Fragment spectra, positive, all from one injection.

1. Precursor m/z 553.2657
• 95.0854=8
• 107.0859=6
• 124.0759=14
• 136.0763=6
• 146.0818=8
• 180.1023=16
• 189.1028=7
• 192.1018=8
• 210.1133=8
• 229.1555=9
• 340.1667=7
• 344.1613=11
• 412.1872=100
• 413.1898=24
By mass alone: 146.0818 C6H12NO3+, 136.0763 C8H10NO+, 124.0759 C7H10NO+, 107.0859 C8H11+, 95.0854 C7H11+. Formula: undetermined. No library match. It comes off at 281 s.

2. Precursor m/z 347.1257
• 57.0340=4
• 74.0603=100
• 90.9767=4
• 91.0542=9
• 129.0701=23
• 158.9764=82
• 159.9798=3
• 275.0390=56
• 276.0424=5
Ion formula C20H20NaO4+; adduct and structure open. Another ion of the same compound would help confirm this. Some main peaks are unassigned, so the spectrum may be mixed. It comes off at 326 s.

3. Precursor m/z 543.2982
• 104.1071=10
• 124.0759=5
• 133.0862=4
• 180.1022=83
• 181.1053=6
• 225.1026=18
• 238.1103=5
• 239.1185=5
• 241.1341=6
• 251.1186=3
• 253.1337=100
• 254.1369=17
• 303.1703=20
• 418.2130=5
By mass alone: 124.0759 C7H10NO+, 104.1071 C5H14NO+. Formula: undetermined. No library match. It comes off at 344 s.

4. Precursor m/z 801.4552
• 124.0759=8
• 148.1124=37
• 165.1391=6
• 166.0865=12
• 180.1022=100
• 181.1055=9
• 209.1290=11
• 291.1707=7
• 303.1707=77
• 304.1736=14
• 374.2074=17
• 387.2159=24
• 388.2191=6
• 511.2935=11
By mass alone: 165.1391 C10H17N2+, 148.1124 C10H14N+, 124.0759 C7H10NO+. Formula: undetermined. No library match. It comes off at 233 s.

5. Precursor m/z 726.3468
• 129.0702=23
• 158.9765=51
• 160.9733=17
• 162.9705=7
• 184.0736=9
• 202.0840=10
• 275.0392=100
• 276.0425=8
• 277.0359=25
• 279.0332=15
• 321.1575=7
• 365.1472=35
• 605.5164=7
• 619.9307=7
By mass alone: 129.0702 C10H9+. Formula: undetermined. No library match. It comes off at 234 s.

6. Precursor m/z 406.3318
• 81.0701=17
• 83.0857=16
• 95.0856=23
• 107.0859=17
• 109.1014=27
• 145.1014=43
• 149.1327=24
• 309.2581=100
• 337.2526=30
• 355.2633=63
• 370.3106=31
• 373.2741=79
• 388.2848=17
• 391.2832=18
Ion formula probably C25H44NO3+. It comes off at 280 s.
Possible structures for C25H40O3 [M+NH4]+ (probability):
11% CC(=O)CCC(C)C1CCC2C3CCC4CC(O)CCC4(C)C3CC(=O)C12C
89% other
Peaks:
81.0701 = C6H9+
83.0857 = C6H11+
95.0856 = C7H11+
107.0859 = C8H11+
109.1014 = C8H13+
145.1014 = C11H13+
149.1327 = C11H17+
309.2581 = C23H33+
370.3106 = C25H40NO+

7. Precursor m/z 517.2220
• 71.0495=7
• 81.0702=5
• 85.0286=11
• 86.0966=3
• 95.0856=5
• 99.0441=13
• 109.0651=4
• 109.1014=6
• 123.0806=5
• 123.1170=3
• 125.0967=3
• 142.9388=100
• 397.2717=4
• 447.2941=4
By mass alone: 109.1014 C8H13+, 99.0441 C5H7O2+, 95.0856 C7H11+, 85.0286 C4H5O2+, 81.0702 C6H9+, 71.0495 C4H7O+. Formula: undetermined. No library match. It comes off at 255 s.

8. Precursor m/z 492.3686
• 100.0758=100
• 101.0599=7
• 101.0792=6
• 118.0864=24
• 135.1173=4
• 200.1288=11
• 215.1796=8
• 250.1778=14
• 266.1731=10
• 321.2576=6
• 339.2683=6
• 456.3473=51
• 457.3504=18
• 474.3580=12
[M+H]+ of C29H49NO5; probably Val-DCA, CC(C)C(NC(=O)CCC(C)C1CCC2C3CCC4CC(O)CCC4(C)C3CC(O)C12C)C(=O)O or a near isomer. Class: Steroids and steroid derivatives. It comes off at 275 s.
Peaks:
100.0758 = C5H10NO+
101.0599 = C5H9O2+
118.0864 = C5H12NO2+
200.1288 = C10H18NO3+
215.1796 = C16H23+
456.3473 = C29H46NO3+
474.3580 = C29H48NO4+

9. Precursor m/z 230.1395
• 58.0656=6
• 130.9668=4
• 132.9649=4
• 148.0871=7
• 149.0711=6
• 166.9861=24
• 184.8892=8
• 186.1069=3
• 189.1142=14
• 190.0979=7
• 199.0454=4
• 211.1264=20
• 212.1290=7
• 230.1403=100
By mass alone: 148.0871 C8H10N3+, 58.0656 C3H8N+. Formula: undetermined. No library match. It comes off at 495 s.

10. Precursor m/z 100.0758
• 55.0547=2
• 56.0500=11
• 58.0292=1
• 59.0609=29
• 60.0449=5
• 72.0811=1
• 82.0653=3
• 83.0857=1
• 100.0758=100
Ion formula C5H10NO+; adduct and structure open. It comes off at 309 s.

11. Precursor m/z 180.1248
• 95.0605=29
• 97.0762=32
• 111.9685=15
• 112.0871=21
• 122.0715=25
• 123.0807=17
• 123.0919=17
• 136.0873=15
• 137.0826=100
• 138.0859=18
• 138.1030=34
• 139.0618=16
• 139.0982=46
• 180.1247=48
Ion formula probably C8H14N5+. It comes off at 447 s.
Peaks:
95.0605 = C5H7N2+
97.0762 = C5H9N2+
112.0871 = C5H10N3+
122.0715 = C6H8N3+
123.0919 = C7H11N2+
136.0873 = C7H10N3+
137.0826 = C6H9N4+
138.1030 = C7H12N3+
139.0982 = C6H11N4+
180.1247 = C8H14N5+ precursor

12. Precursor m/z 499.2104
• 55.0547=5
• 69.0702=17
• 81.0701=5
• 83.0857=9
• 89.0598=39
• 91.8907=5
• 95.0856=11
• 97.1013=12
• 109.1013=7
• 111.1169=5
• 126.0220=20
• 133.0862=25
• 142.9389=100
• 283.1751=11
By mass alone: 133.0862 C6H13O3+, 109.1013 C8H13+, 97.1013 C7H13+, 95.0856 C7H11+, 89.0598 C4H9O2+, 83.0857 C6H11+, 69.0702 C5H9+. Commonly read as 133.0862 (polyethylene glycol unit), 89.0598 (polyethylene glycol unit), though other structures fit. Formula: undetermined. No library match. It comes off at 275 s.

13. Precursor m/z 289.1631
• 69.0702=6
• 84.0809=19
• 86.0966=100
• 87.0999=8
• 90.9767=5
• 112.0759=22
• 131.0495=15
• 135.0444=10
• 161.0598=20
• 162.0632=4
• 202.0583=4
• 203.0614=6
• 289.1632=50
Tentatively Piperanine, O=C(C=CCCc1ccc2c(c1)OCO2)N1CCCCC1 or a related isomer (C17H21NO3, [M+H]+). Class: Benzodioxoles. The selected precursor is its M+1 isotope peak. It comes off at 279 s.

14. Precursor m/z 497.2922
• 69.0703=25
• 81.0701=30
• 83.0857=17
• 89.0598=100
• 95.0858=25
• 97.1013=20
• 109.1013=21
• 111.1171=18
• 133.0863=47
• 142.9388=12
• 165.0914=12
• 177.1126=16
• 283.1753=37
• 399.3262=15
Ion formula probably C30H41O6+. The call may need more than this one scan. It comes off at 278 s.
Possible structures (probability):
15% Cucurbitacin I, CC(C)(O)C=CC(=O)C(C)(O)C1C(O)CC2(C)C3CC=C4C(C=C(O)C(=O)C4(C)C)C3(C)C(=O)CC12C as [M+H-H2O]+
4% 25-deacetylcucurbitacin A, CC(C)(O)C=CC(=O)C(C)(O)C1C(O)CC2(C)C3CC=C4C(CC(O)C(=O)C4(C)C)C3(CO)C(=O)CC12C as [M+H-2H2O]+
81% other
Peaks:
69.0703 = C5H9+
81.0701 = C6H9+
83.0857 = C6H11+
95.0858 = C7H11+
97.1013 = C7H13+
109.1013 = C8H13+
111.1171 = C8H15+
165.0914 = C10H13O2+

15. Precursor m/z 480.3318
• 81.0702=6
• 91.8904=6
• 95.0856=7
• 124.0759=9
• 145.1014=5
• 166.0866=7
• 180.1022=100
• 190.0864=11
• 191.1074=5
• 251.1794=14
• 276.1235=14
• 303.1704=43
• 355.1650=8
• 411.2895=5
By mass alone: 145.1014 C11H13+, 124.0759 C7H10NO+, 95.0856 C7H11+, 81.0702 C6H9+. Formula: undetermined. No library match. It comes off at 259 s.

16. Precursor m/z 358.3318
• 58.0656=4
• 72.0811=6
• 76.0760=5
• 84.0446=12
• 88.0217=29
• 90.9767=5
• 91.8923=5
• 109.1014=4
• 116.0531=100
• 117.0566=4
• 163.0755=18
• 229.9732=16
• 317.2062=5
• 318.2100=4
Ion formula probably C21H44NO3+. Some main peaks are unassigned, so the spectrum may be mixed. It comes off at 323 s.

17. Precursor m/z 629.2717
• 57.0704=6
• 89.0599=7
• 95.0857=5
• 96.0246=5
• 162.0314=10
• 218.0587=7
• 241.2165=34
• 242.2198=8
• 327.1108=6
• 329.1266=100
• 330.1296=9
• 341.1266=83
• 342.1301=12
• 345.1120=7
By mass alone: 95.0857 C7H11+, 89.0599 C4H9O2+, 57.0704 C4H9+. Formula: undetermined. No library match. It comes off at 347 s.

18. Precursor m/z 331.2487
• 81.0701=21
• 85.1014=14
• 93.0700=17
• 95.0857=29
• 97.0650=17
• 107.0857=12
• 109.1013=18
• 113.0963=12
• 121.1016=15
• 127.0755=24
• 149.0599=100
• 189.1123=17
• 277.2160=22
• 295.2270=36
Ion formula probably C18H35O5+. It comes off at 247 s.
Peaks:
81.0701 = C6H9+
85.1014 = C6H13+
93.0700 = C7H9+
95.0857 = C7H11+
97.0650 = C6H9O+
107.0857 = C8H11+
109.1013 = C8H13+
113.0963 = C7H13O+
121.1016 = C9H13+
127.0755 = C7H11O2+
149.0599 = C9H9O2+
189.1123 = C9H17O4+
277.2160 = C18H29O2+
295.2270 = C18H31O3+

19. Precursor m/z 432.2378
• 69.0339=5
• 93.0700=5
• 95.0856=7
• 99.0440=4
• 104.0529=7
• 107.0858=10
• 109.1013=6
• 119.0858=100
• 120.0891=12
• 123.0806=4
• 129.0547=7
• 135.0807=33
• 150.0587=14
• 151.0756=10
Ion formula probably C24H34NO6+. It comes off at 345 s.
Peaks:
69.0339 = C4H5O+
93.0700 = C7H9+
95.0856 = C7H11+
99.0440 = C5H7O2+
107.0858 = C8H11+
109.1013 = C8H13+
119.0858 = C9H11+
129.0547 = C6H9O3+
135.0807 = C9H11O+
151.0756 = C9H11O2+

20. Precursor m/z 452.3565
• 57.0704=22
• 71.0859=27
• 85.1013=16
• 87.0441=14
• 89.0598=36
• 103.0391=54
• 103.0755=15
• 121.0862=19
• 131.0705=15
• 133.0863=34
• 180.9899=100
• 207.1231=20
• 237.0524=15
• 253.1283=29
C23H50NO7+; most likely C23H46O7 as [M+NH4]+. No structure assigned. It comes off at 370 s.
Possible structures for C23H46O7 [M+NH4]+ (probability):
29% CCCCCCCCCCCCCOC(=O)COCCOCCOCCOCCO
5% CCCCCCCCCCCCCOCCOCCOCCOCCOCC(=O)O
66% other
Peaks:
57.0704 = C4H9+
71.0859 = C5H11+
85.1013 = C6H13+
87.0441 = C4H7O2+
89.0598 = C4H9O2+
103.0391 = C4H7O3+
103.0755 = C5H11O2+
121.0862 = C5H13O3+
131.0705 = C6H11O3+
133.0863 = C6H13O3+
207.1231 = C9H19O5+
253.1283 = C10H21O7+

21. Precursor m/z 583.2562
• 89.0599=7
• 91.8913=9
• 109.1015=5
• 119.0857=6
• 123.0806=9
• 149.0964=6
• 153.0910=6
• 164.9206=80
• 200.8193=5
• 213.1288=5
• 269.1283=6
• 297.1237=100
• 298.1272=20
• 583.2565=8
Ion formula probably C33H35N4O6+. It comes off at 259 s.

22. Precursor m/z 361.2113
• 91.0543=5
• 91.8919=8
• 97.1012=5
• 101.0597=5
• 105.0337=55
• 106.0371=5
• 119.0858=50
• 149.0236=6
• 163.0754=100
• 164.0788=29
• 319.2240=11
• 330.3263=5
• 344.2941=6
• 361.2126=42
By mass alone: 119.0858 C9H11+, 101.0597 C5H9O2+, 97.1012 C7H13+. Candidate ion formulas, none certain: C20H29N2O4+ 0.24. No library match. It comes off at 357 s.

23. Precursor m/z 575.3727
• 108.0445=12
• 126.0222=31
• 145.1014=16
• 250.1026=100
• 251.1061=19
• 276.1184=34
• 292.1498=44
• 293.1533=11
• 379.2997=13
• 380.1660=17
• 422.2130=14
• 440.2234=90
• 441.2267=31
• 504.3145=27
Tentatively CC(CCCC(C)C1CCC2C3C(O)CC4CC(O)CCC4(C)C3CC(O)C12C)C(=O)NCCS(=O)(=O)O or a related isomer (C29H51NO7S, [M+NH4]+). Class: Steroids and steroid derivatives. A better scan would help confirm this. It comes off at 248 s.
Possible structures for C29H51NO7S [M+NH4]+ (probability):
22% CC(CCCC(C)C1CCC2C3C(O)CC4CC(O)CCC4(C)C3CC(O)C12C)C(=O)NCCS(=O)(=O)O
3% CC(CCCC(C)C1CCC2C3C(O)CC4CC(O)CC(O)C4(C)C3CCC12C)C(=O)NCCS(=O)(=O)O
75% other
Peaks:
108.0445 = C6H6NO+
126.0222 = C2H8NO3S+
145.1014 = C11H13+
250.1026 = C14H18O2S+•
276.1184 = C16H20O2S+•
292.1498 = C17H24O2S+•
504.3145 = C29H46NO4S+

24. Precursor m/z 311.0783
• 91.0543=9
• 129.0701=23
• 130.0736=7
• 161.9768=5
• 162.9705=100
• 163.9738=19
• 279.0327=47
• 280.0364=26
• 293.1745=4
Mass differences fit CH5N to 280.0364. By mass alone: 129.0701 C10H9+, 91.0543 C7H7+. Formula: undetermined. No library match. It comes off at 241 s.

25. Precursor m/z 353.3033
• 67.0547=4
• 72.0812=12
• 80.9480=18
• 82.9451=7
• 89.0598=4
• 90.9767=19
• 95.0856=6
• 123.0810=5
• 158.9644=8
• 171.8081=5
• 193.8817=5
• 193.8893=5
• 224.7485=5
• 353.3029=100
By mass alone: 123.0810 C8H11O+, 95.0856 C7H11+, 89.0598 C4H9O2+, 72.0812 C4H10N+, 67.0547 C5H7+. Commonly read as 89.0598 (polyethylene glycol unit), though other structures fit. Formula: undetermined. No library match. It comes off at 323 s.

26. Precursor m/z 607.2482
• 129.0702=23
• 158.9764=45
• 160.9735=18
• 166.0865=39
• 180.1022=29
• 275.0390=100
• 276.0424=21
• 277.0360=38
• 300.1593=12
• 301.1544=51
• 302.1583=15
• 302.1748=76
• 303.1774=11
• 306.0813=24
By mass alone: 129.0702 C10H9+. Formula: undetermined. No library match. It comes off at 242 s.

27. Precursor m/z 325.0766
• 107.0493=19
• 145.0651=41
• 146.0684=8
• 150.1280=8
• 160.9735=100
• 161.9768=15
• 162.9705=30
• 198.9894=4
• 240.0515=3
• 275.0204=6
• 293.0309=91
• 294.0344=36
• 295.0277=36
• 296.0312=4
By mass alone: 107.0493 C7H7O+. Formula: undetermined. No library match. It comes off at 228 s.

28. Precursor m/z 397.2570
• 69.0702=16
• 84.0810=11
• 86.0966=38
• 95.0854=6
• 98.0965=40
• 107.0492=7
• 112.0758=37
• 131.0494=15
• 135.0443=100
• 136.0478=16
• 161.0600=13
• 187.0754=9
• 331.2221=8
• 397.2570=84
[M+H]+ of C25H33NO3; probably Piperchabamide c, O=C(C=CC=CCCCCCCC=Cc1ccc2c(c1)OCO2)N1CCCCC1 or a near isomer. The selected precursor is its M+1 isotope peak. It comes off at 384 s.

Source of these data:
Species: Homo sapiens
Instrument: Q Exactive
Study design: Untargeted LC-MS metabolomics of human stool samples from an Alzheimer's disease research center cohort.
This injection: material: stool
Dataset: U19 Stanford ADRC Samples
MassIVE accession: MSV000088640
